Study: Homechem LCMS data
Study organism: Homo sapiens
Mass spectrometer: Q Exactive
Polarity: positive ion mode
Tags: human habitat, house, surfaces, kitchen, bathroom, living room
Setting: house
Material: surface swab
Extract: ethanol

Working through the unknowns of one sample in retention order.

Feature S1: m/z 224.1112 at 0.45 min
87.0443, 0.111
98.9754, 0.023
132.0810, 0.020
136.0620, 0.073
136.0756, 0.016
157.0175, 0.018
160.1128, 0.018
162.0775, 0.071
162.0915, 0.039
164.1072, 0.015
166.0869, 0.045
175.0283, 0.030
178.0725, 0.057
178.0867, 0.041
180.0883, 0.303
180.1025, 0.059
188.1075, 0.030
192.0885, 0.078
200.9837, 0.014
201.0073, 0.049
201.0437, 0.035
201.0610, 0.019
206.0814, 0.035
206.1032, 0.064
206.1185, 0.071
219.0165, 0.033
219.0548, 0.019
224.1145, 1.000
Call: Fragments with one fitting formula: 164.1072 C10H14NO+, 160.1128 C11H14N+, 136.0756 C8H10NO+, 132.0810 C9H10N+, 87.0443 C4H7O2+. No formula scored well. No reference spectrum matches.

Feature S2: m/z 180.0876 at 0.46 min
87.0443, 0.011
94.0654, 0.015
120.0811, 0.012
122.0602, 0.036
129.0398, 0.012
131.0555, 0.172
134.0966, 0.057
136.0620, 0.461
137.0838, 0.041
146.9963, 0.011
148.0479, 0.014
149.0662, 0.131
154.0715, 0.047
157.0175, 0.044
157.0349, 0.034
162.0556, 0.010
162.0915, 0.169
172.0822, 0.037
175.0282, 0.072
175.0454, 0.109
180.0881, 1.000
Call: Ion formula probably C6H14NO5+. This scan alone may not settle the call.

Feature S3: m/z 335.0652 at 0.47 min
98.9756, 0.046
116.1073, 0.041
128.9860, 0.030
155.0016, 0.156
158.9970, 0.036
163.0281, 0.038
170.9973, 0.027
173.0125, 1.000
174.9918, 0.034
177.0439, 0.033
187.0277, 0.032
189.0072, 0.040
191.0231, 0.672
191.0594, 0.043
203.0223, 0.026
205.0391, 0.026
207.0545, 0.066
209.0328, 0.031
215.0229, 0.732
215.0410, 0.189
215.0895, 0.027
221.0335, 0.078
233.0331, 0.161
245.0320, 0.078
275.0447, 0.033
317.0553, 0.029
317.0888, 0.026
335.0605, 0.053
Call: Precursor loses C6H10O5 to 173.0125, C6H12O6 to 155.0016. No formula scored well. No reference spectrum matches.

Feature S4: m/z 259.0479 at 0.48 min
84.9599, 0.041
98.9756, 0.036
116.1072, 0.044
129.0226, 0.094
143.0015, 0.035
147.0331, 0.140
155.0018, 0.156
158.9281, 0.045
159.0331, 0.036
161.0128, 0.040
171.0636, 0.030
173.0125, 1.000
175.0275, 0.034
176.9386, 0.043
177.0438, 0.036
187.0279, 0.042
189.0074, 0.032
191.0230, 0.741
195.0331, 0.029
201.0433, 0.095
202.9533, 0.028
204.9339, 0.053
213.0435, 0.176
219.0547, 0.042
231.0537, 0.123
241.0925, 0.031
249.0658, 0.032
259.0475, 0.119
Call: Probably not a sample metabolite as such: calcium adduct ion, CaC8H12N4O2Na+.

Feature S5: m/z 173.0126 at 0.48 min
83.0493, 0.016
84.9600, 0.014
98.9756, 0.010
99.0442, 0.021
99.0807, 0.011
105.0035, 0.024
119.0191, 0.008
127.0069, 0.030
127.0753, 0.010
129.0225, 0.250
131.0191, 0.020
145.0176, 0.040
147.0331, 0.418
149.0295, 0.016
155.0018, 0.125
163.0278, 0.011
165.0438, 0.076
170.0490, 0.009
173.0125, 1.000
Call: Probably not a sample metabolite as such: calcium adduct ion, CaC5H9O4+.

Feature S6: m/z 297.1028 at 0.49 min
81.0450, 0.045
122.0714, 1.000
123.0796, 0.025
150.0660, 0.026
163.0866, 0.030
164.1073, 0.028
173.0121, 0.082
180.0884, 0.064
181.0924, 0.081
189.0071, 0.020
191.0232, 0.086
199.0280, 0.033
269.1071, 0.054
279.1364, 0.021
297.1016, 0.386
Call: Ion formula probably C12H17N4O3S+.
Fragment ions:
81.0450: C4H5N2+
122.0714: C6H8N3+
173.0121: C4H5N4O2S+
191.0232: C4H7N4O3S+
269.1071: C11H17N4O2S+ loss of CO
297.1016: C12H17N4O3S+ precursor

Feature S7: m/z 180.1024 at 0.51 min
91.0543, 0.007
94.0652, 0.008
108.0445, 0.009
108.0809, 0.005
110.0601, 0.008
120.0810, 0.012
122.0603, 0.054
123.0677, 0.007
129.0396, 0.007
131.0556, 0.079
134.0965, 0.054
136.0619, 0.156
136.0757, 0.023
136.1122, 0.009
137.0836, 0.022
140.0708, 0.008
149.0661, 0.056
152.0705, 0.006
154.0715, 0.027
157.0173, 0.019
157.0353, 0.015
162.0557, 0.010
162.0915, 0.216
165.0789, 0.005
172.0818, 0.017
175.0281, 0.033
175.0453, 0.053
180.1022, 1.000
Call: Composition C10H14NO2+; not identified further.

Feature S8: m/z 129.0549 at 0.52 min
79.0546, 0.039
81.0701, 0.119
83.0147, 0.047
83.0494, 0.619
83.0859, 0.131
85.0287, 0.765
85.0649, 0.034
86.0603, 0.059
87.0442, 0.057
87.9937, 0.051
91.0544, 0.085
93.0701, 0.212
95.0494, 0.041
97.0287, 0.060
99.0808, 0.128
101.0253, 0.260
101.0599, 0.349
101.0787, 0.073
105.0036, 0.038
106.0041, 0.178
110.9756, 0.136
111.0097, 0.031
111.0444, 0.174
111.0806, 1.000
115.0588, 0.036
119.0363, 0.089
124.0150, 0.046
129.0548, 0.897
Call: Composition C6H9O3+; not identified further.

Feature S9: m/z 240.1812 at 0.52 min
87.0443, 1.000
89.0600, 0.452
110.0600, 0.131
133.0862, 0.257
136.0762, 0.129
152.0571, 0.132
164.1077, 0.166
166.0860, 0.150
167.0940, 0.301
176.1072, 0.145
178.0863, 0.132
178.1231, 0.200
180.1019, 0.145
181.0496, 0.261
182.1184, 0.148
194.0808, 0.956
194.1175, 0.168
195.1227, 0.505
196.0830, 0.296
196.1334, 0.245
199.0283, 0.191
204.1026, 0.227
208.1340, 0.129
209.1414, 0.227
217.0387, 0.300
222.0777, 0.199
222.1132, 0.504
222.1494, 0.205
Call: Composition C10H26NO5+; not identified further. This scan alone may not settle the call.

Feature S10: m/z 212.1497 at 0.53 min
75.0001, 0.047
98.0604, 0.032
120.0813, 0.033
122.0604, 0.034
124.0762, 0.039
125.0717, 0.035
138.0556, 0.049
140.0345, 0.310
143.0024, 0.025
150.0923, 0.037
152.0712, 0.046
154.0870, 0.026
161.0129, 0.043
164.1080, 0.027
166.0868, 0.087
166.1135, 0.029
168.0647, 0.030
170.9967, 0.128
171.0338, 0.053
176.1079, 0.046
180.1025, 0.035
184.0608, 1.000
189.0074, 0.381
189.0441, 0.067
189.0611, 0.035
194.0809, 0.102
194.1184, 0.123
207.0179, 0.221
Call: No formula scored well. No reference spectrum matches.

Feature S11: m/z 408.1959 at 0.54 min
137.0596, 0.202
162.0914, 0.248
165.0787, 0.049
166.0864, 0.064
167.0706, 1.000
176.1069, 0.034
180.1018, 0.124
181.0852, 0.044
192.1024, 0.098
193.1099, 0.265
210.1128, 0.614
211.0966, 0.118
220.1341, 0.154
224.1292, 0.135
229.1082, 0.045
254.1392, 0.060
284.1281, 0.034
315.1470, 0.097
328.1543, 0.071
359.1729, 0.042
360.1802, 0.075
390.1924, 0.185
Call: Candidate ion formulas, none certain: C20H30N3O4S+ (85% of fragment height). If right, neutral C20H29N3O4S, [M+H]+. Under C20H30N3O4S+: peaks explained: 328.1543 C19H22NO4+, 254.1392 C13H20NO4+, 224.1292 C12H18NO3+, 220.1341 C13H18NO2+, 211.0966 C11H15O4+, 210.1128 C11H16NO3+, 192.1024 C11H14NO2+, 180.1018 C10H14NO2+, 167.0706 C9H11O3+, 166.0864 C9H12NO2+, 162.0914 C10H12NO+, 137.0596 C8H9O2+. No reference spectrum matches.

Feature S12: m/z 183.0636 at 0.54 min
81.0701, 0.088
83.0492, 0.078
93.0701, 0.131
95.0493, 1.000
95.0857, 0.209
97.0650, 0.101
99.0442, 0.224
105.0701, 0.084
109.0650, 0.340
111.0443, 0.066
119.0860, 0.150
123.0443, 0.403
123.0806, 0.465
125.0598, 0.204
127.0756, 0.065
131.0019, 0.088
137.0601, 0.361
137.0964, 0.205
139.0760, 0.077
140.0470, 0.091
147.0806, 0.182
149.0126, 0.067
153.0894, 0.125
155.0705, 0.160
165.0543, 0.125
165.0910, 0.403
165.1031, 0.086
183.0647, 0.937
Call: Fragments with one fitting formula: 155.0705 C8H11O3+, 137.0601 C8H9O2+, 127.0756 C7H11O2+, 125.0598 C7H9O2+, 123.0443 C7H7O2+, 111.0443 C6H7O2+, 109.0650 C7H9O+, 105.0701 C8H9+, 99.0442 C5H7O2+, 97.0650 C6H9O+, 95.0857 C7H11+, 95.0493 C6H7O+, 93.0701 C7H9+, 83.0492 C5H7O+, 81.0701 C6H9+. No formula scored well. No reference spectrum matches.

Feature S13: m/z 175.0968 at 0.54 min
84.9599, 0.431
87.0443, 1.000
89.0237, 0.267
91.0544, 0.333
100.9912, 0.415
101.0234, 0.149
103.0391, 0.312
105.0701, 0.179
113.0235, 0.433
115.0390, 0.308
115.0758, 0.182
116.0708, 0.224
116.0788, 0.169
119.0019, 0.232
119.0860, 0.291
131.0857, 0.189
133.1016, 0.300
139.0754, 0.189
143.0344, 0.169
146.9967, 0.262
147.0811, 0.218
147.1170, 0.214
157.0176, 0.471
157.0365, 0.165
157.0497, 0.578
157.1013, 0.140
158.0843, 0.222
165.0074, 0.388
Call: Likely formula C8H14O4 ([M+H]+, ion C8H15O4+).

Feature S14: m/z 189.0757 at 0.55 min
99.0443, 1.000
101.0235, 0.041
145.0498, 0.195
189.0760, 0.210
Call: Ion formula probably C8H13O5+.
Structure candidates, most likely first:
1,4,7-trioxacycloundecane-8,11-dione, O=C1CCC(=O)OCCOCCO1 as [M+H]+: 30%
bis(2-hydroxyethyl) butanedioate, O=C(CCC(=O)OCCO)OCCO as [M+H-H2O]+: 9%
none of these: 61%
Fragment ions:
99.0443: C5H7O2+ loss of C3H6O3
101.0235: C4H5O3+ loss of C4H8O2
145.0498: C6H9O4+ loss of C2H4O
189.0760: C8H13O5+ precursor

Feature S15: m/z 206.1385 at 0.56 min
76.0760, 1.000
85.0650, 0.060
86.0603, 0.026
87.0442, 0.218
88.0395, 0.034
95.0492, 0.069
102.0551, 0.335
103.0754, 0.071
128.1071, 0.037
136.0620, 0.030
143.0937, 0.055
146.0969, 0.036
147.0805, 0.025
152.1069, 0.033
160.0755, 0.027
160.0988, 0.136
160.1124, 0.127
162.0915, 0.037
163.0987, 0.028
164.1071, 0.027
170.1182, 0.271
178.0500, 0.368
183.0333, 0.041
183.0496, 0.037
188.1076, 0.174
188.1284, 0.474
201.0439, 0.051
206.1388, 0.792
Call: [M+H]+ of C9H19NO4; best candidate, uncertain: Dexpanthenol, CC(C)(CO)C(O)C(=O)NCCCO.
Structure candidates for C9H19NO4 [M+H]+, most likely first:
Dexpanthenol, CC(C)(CO)C(O)C(=O)NCCCO: 70%
CC(O)CNC(=O)C(O)C(C)(C)CO (in silico): 3%
2,4-dihydroxy-2-(3-hydroxypropylamino)-3,3-dimethylbutanal, CC(C)(CO)C(O)(C=O)NCCCO: 3%
2,4-dihydroxy-N-(3-hydroxypropyl)-2,3-dimethylbutanamide, CC(CO)C(C)(O)C(=O)NCCCO: 3%
none of these: 21%
Fragment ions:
76.0760: C3H10NO+
85.0650: C5H9O+
87.0442: C4H7O2+
95.0492: C6H7O+
102.0551: C4H8NO2+
103.0754: C5H11O2+
170.1182: C9H16NO2+ loss of 2 H2O
188.1284: C9H18NO3+ loss of H2O
206.1388: C9H20NO4+ precursor

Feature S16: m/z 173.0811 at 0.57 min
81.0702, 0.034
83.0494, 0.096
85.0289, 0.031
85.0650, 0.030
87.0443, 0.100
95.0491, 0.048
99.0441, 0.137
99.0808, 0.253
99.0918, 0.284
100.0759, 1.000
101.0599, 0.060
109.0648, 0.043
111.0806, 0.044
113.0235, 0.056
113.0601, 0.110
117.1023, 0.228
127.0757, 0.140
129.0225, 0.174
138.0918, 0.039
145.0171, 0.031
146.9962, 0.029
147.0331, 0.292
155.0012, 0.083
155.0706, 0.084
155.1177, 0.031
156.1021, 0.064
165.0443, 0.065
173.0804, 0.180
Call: Ion formula probably C8H13O4+. Some main peaks are unassigned, so the spectrum may be mixed.

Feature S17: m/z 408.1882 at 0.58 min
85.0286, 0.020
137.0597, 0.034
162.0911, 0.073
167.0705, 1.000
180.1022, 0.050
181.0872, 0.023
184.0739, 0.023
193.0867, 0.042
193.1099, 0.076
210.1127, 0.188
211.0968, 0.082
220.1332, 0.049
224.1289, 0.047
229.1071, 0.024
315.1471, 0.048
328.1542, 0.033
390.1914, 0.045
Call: Ion formula probably C17H30NO10+.
Structure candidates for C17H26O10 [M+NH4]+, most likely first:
COc1cc(CC(O)CO)cc(OC)c1OC1OC(CO)C(O)C(O)C1O: 21%
none of these: 79%
Fragment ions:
162.0911: C10H12NO+
167.0705: C9H11O3+
180.1022: C10H14NO2+
193.0867: C11H13O3+
210.1127: C11H16NO3+
211.0968: C11H15O4+
220.1332: C13H18NO2+
224.1289: C12H18NO3+

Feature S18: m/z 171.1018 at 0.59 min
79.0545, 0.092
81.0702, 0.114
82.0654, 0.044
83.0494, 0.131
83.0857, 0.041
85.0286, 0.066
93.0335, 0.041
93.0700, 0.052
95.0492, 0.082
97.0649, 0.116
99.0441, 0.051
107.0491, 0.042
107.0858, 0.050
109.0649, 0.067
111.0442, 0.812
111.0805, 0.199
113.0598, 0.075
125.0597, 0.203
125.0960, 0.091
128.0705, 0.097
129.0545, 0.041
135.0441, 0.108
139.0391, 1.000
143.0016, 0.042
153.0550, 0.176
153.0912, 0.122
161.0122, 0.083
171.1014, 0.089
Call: Likely formula C9H14O3 ([M+H]+, ion C9H15O3+).
Fragment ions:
79.0545: C6H7+ loss of C3H8O3
81.0702: C6H9+ loss of C3H6O3
83.0494: C5H7O+ loss of C4H8O2
83.0857: C6H11+ loss of C3H4O3
85.0286: C4H5O2+ loss of C5H10O
93.0335: C6H5O+ loss of C3H10O2
93.0700: C7H9+ loss of C2H6O3
95.0492: C6H7O+ loss of C3H8O2
97.0649: C6H9O+ loss of C3H6O2
99.0441: C5H7O2+ loss of C4H8O
107.0491: C7H7O+ loss of C2H8O2
107.0858: C8H11+ loss of CH2O2 + H2O
109.0649: C7H9O+ loss of C2H6O2
111.0442: C6H7O2+ loss of C3H8O
111.0805: C7H11O+ loss of C2H4O2
113.0598: C6H9O2+ loss of C3H6O
125.0597: C7H9O2+ loss of C2H6O
129.0545: C6H9O3+ loss of C3H6
153.0912: C9H13O2+ loss of H2O
171.1014: C9H15O3+ precursor

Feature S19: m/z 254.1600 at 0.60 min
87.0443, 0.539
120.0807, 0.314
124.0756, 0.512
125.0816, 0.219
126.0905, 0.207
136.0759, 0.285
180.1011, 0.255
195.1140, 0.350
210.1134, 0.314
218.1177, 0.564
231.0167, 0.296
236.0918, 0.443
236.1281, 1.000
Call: Ion formula probably C10H24NO6+. This ion alone may not settle the call.
